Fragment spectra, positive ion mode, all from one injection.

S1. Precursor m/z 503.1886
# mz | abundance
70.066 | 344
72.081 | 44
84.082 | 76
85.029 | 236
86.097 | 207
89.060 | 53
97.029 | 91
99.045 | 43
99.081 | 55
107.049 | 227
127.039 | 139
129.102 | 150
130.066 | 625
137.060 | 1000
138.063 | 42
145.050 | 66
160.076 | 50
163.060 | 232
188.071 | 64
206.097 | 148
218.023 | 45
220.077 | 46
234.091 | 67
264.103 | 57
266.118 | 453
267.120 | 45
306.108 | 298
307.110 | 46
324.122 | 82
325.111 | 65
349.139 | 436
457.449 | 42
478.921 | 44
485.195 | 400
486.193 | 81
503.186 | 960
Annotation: Low-mass fragments fit 163.060 C6H11O5+, 130.066 C9H8N+, 129.102 C6H13N2O+, 107.049 C7H7O+, 99.081 C6H11O+, 97.029 C5H5O2+, 89.060 C4H9O2+, 86.097 C5H12N+, 85.029 C4H5O2+, 84.082 C5H10N+. Often a marker: 163.060 (hexose oxonium), 130.066 (indole methylene), 86.097 (leucine or isoleucine immonium); isomers are possible. No formula scored well. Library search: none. Retention 503 s.

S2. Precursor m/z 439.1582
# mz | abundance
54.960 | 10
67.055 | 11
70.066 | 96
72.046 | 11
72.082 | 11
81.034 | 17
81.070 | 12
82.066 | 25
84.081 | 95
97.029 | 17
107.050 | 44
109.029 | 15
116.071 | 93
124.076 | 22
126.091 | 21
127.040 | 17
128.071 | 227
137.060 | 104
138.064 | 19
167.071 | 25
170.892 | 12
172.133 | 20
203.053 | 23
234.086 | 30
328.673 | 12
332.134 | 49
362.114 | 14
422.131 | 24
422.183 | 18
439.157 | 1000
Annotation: Low-mass fragments fit 167.071 C9H11O3+, 128.071 C6H10NO2+, 127.040 C6H7O3+, 124.076 C7H10NO+, 116.071 C5H10NO2+, 109.029 C6H5O2+, 107.050 C7H7O+, 97.029 C5H5O2+, 84.081 C5H10N+, 82.066 C5H8N+, 81.070 C6H9+, 70.066 C4H8N+. Often a marker: 84.081 (lysine or pipecolate immonium), 70.066 (proline immonium); isomers are possible. No formula scored well. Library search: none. Retention 503 s.

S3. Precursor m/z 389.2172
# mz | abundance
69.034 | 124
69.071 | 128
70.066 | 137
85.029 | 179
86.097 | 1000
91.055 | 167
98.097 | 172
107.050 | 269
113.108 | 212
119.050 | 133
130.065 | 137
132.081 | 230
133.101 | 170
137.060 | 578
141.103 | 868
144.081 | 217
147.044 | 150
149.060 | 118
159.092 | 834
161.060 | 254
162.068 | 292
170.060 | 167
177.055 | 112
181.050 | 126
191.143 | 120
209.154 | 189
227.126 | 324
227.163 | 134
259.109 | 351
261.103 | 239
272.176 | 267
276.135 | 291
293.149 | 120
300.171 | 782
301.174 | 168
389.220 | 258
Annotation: Mass differences fit C6H12O6 to 209.154. Low-mass fragments fit 159.092 C10H11N2+, 144.081 C10H10N+, 141.103 C7H13N2O+, 137.060 C8H9O2+, 133.101 C10H13+, 132.081 C9H10N+, 130.065 C9H8N+, 113.108 C6H13N2+, 107.050 C7H7O+, 98.097 C6H12N+, 91.055 C7H7+, 86.097 C5H12N+, 85.029 C4H5O2+, 70.066 C4H8N+, 69.071 C5H9+, 69.034 C4H5O+. Often a marker: 159.092 (tryptophan immonium), 91.055 (benzyl or tropylium), 86.097 (leucine or isoleucine immonium); isomers are possible. No formula scored well. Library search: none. Retention 506 s.

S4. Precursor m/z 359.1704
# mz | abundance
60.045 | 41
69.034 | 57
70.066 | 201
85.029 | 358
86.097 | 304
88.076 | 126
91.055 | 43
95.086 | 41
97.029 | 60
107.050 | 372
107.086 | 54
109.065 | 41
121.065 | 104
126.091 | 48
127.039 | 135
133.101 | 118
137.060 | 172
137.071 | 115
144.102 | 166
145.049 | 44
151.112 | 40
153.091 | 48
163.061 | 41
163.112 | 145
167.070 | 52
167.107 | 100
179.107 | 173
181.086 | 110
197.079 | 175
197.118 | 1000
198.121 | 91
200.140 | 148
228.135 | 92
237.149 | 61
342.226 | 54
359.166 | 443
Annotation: Mass differences fit C6H10O5 to 197.118, C6H12O6 to 179.107. Low-mass fragments fit 144.102 C7H14NO2+, 137.071 C7H9N2O+, 133.101 C10H13+, 127.039 C6H7O3+, 121.065 C8H9O+, 107.086 C8H11+, 107.050 C7H7O+, 97.029 C5H5O2+, 88.076 C4H10NO+, 86.097 C5H12N+, 85.029 C4H5O2+, 70.066 C4H8N+, 69.034 C4H5O+. Often a marker: 86.097 (leucine or isoleucine immonium), 70.066 (proline immonium); isomers are possible. No formula scored well. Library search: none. Retention 503 s.

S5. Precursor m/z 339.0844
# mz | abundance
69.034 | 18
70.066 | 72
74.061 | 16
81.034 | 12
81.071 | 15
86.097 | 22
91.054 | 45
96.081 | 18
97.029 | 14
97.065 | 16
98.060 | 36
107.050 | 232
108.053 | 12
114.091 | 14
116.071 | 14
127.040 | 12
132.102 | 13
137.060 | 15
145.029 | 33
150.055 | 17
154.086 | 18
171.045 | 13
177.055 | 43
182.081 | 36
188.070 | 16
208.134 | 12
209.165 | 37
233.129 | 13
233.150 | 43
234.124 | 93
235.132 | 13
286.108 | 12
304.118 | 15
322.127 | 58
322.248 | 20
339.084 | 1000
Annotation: Low-mass fragments fit 132.102 C6H14NO2+, 127.040 C6H7O3+, 116.071 C5H10NO2+, 107.050 C7H7O+, 98.060 C5H8NO+, 97.065 C6H9O+, 97.029 C5H5O2+, 96.081 C6H10N+, 91.054 C7H7+, 86.097 C5H12N+, 81.071 C6H9+, 81.034 C5H5O+, 74.061 C3H8NO+, 69.034 C4H5O+. Often a marker: 91.054 (benzyl or tropylium); isomers are possible. No formula scored well. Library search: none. Retention 502 s.

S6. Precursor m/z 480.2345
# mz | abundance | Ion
69.071 | 134 | C5H9+
70.066 | 133 | C4H8N+
81.034 | 114 | C5H5O+
84.045 | 136 | C4H6NO+
85.029 | 159 | C4H5O2+
86.097 | 545 | C5H12N+
96.045 | 457 | C5H6NO+
97.029 | 170 | C5H5O2+
99.044 | 106 | C5H7O2+
107.050 | 212 | C7H7O+
110.072 | 112 | C5H8N3+
128.107 | 134 | C7H14NO+
130.050 | 117 | C5H8NO3+
130.065 | 231 | C9H8N+
137.060 | 195 | C8H9O2+
142.050 | 156 | C6H8NO3+
164.107 | 607 | C10H14NO+
188.071 | 411 | C11H10NO2+
194.118 | 177 | C11H16NO2+
196.134 | 115 | C11H18NO2+
205.097 | 127 | C11H13N2O2+
210.091 | 115 | C14H12NO+
212.128 | 238 | C11H18NO3+
227.053 | 163 | C5H11N2O8+
230.139 | 755 | C11H20NO4+
238.071 | 216 | C11H12NO5+
283.108 | 174 | 
318.181 | 130 | 
396.193 | 737 | C22H26N3O4+ (loss of CH8O4)
397.195 | 225 | 
426.202 | 223 | C20H30N2O8+•
444.214 | 1000 | C23H30N3O6+ (loss of 2 H2O)
445.218 | 288 | 
462.224 | 525 | C23H32N3O7+ (loss of H2O)
463.225 | 170 | 
480.235 | 622 | C23H34N3O8+ (precursor)
Annotation: Likely formula C23H33N3O8 ([M+H]+, ion C23H34N3O8+). Class: Carboxylic acids and derivatives. Retention 502 s.
Candidates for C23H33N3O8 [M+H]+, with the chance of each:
  CC(C)CC(NCC(=O)C(O)C(O)C(O)CO)C(=O)NC(Cc1c[nH]c2ccccc12)C(=O)O (in silico), p=15%
  CCC(C)C(NCC(=O)C(O)C(O)C(O)CO)C(=O)NC(Cc1c[nH]c2ccccc12)C(=O)O (in silico), p=4%
  not listed, p=81%

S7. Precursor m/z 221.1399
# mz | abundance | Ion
58.066 | 138 | C3H8N+ (loss of C8H9N3O)
70.066 | 1000 | C4H8N+ (loss of C7H9N3O)
71.069 | 51 | 
79.055 | 39 | 
80.050 | 53 | C5H6N+ (loss of C6H11N3O)
81.071 | 39 | 
91.055 | 123 | C7H7+ (loss of C4H10N4O)
93.071 | 56 | C7H9+ (loss of C4H8N4O)
94.066 | 49 | C6H8N+ (loss of C5H9N3O)
95.061 | 143 | C5H7N2+ (loss of C6H10N2O)
95.086 | 52 | C7H11+ (loss of C4H6N4O)
100.076 | 68 | C5H10NO+ (loss of C6H7N3)
105.070 | 65 | C8H9+ (loss of C3H8N4O)
107.086 | 49 | C8H11+ (loss of C3H6N4O)
110.061 | 87 | C6H8NO+ (loss of C5H9N3)
112.087 | 573 | C5H10N3+ (loss of C6H7NO)
113.071 | 42 | C5H9N2O+ (loss of C6H8N2)
113.091 | 36 | 
119.050 | 153 | C8H7O+ (loss of C3H10N4)
119.086 | 65 | C9H11+ (loss of C2H6N4O)
120.081 | 322 | C8H10N+ (loss of C3H7N3O)
121.065 | 39 | 
123.045 | 94 | 
133.102 | 37 | 
135.044 | 69 | 
135.117 | 35 | 
144.081 | 40 | 
161.133 | 64 | 
162.091 | 316 | C10H12NO+ (loss of CH5N3)
162.103 | 109 | C9H12N3+ (loss of C2H5NO)
163.039 | 44 | 
163.095 | 39 | 
178.123 | 114 | 
204.114 | 225 | C11H14N3O+ (loss of NH3)
205.117 | 51 | 
221.140 | 739 | C11H17N4O+ (precursor)
Annotation: Tentative composition C11H17N4O+. Retention 502 s.

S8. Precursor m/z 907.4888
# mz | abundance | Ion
70.066 | 54 | C4H8N+
84.081 | 691 | C5H10N+
122.090 | 59 | 
129.103 | 95 | C6H13N2O+
138.128 | 63 | C9H16N+
907.491 | 1000 | C41H67N10O13+ (precursor)
Annotation: Tentative composition C41H67N10O13+. Retention 503 s.

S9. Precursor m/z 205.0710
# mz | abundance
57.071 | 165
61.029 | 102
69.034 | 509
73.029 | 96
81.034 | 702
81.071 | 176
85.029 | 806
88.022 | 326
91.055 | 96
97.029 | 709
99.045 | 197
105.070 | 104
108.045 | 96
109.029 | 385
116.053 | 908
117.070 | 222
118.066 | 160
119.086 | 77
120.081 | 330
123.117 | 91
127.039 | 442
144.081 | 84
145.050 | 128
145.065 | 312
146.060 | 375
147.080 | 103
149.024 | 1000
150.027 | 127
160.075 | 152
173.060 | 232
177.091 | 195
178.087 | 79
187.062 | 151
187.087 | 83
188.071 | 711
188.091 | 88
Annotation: Mass differences fit H2O to 187.062, C2H4O2 to 145.050. Low-mass fragments fit 145.050 C6H9O4+, 127.039 C6H7O3+, 108.045 C6H6NO+, 99.045 C5H7O2+, 97.029 C5H5O2+, 85.029 C4H5O2+, 81.034 C5H5O+, 73.029 C3H5O2+, 61.029 C2H5O2+. No formula scored well. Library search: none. Retention 502 s.

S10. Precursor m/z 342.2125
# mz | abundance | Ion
55.055 | 26 | 
57.071 | 72 | C4H9+
69.034 | 26 | 
70.066 | 57 | 
83.086 | 40 | C6H11+
85.029 | 149 | C4H5O2+
86.097 | 81 | 
88.076 | 29 | 
89.060 | 269 | C4H9O2+
95.050 | 21 | 
97.029 | 37 | 
101.097 | 103 | C6H13O+
107.050 | 30 | 
107.071 | 268 | C4H11O3+
116.071 | 72 | 
127.039 | 41 | C6H7O3+
137.060 | 58 | C8H9O2+
145.050 | 42 | C6H9O4+ (loss of C8H23NO4)
163.060 | 29 | 
163.133 | 1000 | C8H19O3+ (loss of C6H13NO5)
164.137 | 97 | 
166.087 | 24 | 
175.076 | 33 | 
296.141 | 35 | 
301.126 | 53 | 
325.111 | 36 | 
Annotation: [M+NH4]+ of C14H28O8; probably CCCCOCCOCCOC1OC(CO)C(O)C(O)C1O or a near isomer. Class: Organooxygen compounds. Retention 505 s.
Candidates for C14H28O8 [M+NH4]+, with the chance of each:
  CCCCOCCOCCOC1OC(CO)C(O)C(O)C1O, p=72%
  not listed, p=28%

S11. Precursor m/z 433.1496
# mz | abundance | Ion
65.039 | 21 | 
79.055 | 40 | 
85.029 | 25 | 
95.050 | 27 | 
105.071 | 29 | 
107.050 | 139 | C7H7O+
123.045 | 44 | C7H7O2+
125.060 | 23 | 
133.065 | 58 | C9H9O+
137.060 | 28 | 
142.027 | 27 | 
149.096 | 21 | 
155.071 | 27 | 
161.060 | 102 | C10H9O2+
167.071 | 221 | C9H11O3+
167.107 | 58 | C10H15O2+
168.074 | 22 | 
171.065 | 25 | 
181.050 | 1000 | C9H9O4+
182.053 | 121 | 
185.118 | 21 | 
193.086 | 135 | C11H13O3+
221.081 | 263 | C12H13O4+
222.084 | 50 | 
249.076 | 72 | C13H13O5+ (loss of C9H12O4)
403.140 | 728 | C21H23O8+ (loss of CH2O)
404.143 | 258 | 
433.149 | 136 | C22H25O9+ (precursor)
Annotation: Likely formula C22H24O9 ([M+H]+, ion C22H25O9+). Retention 504 s.
Candidates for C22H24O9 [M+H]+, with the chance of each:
  C=C(C(=O)c1cc(OC)c(O)c(OC)c1)C(CO)C(=O)c1cc(OC)c(O)c(OC)c1, p=18%
  COc1cc(C2OC(=O)C3C(c4cc(OC)c(O)c(OC)c4)OCC23)cc(OC)c1O (in silico), p=9%
  not listed, p=73%

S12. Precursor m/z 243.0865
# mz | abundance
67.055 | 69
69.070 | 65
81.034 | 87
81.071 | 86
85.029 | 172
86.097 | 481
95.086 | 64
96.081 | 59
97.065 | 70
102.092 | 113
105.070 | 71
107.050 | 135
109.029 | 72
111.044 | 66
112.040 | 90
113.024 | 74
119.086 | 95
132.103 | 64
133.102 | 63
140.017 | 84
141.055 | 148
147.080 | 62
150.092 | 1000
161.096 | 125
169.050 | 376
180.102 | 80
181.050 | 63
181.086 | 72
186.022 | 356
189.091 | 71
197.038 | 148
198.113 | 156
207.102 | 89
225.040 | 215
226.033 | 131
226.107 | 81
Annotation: Low-mass fragments fit 169.050 C8H9O4+, 150.092 C9H12NO+, 141.055 C7H9O3+, 113.024 C5H5O3+, 112.040 C5H6NO2+, 111.044 C6H7O2+, 109.029 C6H5O2+, 107.050 C7H7O+, 105.070 C8H9+, 97.065 C6H9O+, 96.081 C6H10N+, 95.086 C7H11+, 85.029 C4H5O2+, 81.071 C6H9+, 81.034 C5H5O+, 69.070 C5H9+, 67.055 C5H7+. No formula scored well. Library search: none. Retention 506 s.

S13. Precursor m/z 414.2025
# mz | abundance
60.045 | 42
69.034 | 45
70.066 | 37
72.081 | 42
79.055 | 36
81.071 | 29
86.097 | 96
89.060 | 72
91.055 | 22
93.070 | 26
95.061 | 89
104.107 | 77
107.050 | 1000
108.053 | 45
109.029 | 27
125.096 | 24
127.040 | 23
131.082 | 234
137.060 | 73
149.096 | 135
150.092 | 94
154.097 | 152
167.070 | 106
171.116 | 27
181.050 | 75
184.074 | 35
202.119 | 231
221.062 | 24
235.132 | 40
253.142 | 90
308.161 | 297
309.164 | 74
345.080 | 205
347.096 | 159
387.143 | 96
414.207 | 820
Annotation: Low-mass fragments fit 150.092 C9H12NO+, 131.082 C5H11N2O2+, 107.050 C7H7O+, 104.107 C5H14NO+, 95.061 C5H7N2+, 89.060 C4H9O2+, 86.097 C5H12N+. No formula scored well. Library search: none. Retention 503 s.

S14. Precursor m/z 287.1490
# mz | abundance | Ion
79.055 | 29 | 
91.055 | 43 | C7H7+ (loss of C7H16O6)
95.050 | 21 | 
103.055 | 41 | C8H7+ (loss of C6H16O6)
105.070 | 53 | C8H9+ (loss of C6H14O6)
107.050 | 466 | C7H7O+ (loss of C7H16O5)
108.053 | 40 | 
125.060 | 21 | 
135.081 | 157 | C9H11O+ (loss of C5H12O5)
136.084 | 20 | 
137.060 | 40 | C8H9O2+ (loss of C6H14O4)
154.062 | 26 | 
163.076 | 396 | 
164.079 | 59 | 
167.071 | 1000 | C9H11O3+ (loss of C5H12O3)
168.074 | 115 | 
180.078 | 36 | 
193.086 | 47 | C11H13O3+ (loss of C3H10O3)
195.102 | 327 | C11H15O3+ (loss of C3H8O3)
196.105 | 52 | 
211.097 | 57 | C11H15O4+ (loss of C3H8O2)
213.113 | 574 | C11H17O4+ (loss of C3H6O2)
214.116 | 99 | 
251.127 | 25 | 
287.147 | 82 | C14H23O6+ (precursor)
Annotation: Tentatively COc1cc(CCCO)cc(OC)c1OC(CO)CO (C14H22O6, [M+H]+). Class: Benzene and substituted derivatives. Retention 505 s.
Candidates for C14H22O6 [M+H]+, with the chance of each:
  COc1cc(CCCO)cc(OC)c1OC(CO)CO, p=66%
  not listed, p=34%

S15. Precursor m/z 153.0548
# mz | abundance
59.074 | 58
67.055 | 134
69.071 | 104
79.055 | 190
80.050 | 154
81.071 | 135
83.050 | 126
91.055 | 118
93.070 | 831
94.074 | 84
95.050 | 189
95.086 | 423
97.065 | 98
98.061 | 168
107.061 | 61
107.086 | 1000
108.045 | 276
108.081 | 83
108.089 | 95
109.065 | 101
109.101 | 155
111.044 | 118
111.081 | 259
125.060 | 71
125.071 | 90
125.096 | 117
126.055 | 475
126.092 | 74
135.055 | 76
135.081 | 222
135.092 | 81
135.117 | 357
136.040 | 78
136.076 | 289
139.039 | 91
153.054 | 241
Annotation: Likely formula C8H8O3 ([M+H]+, ion C8H9O3+). Some main peaks are unassigned, so the spectrum may be mixed. Retention 503 s.

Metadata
Sample origin: Cyrtopodium glutiniferum
Mass spectrometer: Q Exactive Plus
Preparation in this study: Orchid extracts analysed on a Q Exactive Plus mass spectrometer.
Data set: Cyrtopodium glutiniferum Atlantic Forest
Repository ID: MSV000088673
